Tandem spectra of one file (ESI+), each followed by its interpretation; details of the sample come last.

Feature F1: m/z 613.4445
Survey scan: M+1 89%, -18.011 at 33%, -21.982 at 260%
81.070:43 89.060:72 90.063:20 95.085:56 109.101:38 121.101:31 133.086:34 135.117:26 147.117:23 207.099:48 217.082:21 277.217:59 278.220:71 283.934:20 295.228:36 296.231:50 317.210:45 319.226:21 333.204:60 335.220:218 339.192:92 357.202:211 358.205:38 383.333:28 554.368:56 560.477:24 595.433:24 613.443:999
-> Mass differences fit H2O to 595.433, C3H9N to 554.368. Low-mass fragments fit 147.117 C11H15+, 135.117 C10H15+, 121.101 C9H13+, 109.101 C8H13+, 95.085 C7H11+, 89.060 C4H9O2+, 81.070 C6H9+. Eluted at 3.9 min. Collision energy 35.

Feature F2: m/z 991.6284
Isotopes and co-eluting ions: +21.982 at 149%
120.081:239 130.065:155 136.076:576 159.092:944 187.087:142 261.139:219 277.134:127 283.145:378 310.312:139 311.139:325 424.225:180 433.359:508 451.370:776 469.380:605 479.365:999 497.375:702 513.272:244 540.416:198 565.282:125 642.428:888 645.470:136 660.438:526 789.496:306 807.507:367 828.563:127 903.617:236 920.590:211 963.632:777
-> Mass differences fit CO to 963.632. Low-mass fragments fit 159.092 C10H11N2+, 136.076 C8H10NO+, 130.065 C9H8N+, 120.081 C8H10N+. Eluted at 3.9 min. Collision energy 35.

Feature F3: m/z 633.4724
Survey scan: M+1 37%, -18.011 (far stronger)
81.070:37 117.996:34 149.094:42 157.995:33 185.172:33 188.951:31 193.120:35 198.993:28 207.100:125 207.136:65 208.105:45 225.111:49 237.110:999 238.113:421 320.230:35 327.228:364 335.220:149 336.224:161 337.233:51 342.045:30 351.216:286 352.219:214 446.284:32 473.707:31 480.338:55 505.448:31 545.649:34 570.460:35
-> Tentative composition C36H66NaO7+. Eluted at 3.9 min. Collision energy 35.
Structure candidates for C36H66O7 [M+Na]+, most likely first: CCCCCC=CCC(O)C(O)CCCCCCCC(=O)OOC(=O)CCCCCCCC=CCC(O)CCCCCC (in silico) 11% | CCCCCCC(O)CC=CCCCCCCCC(=O)OOOC(=O)CCCCCCCC=CCC(O)CCCCCC 10% | not listed 79%
Fragment ions: 335.220 = C18H32NaO4+ | 237.110 = C11H18NaO4+ | 207.136 = C11H20NaO2+ | 207.100 = C10H16NaO3+ | 149.094 = C8H14NaO+

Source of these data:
MS platform: Obitrap ID-X Tribrid
Run type: pooled QC
Method: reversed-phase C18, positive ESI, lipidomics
Sample metadata: material: Bone
Data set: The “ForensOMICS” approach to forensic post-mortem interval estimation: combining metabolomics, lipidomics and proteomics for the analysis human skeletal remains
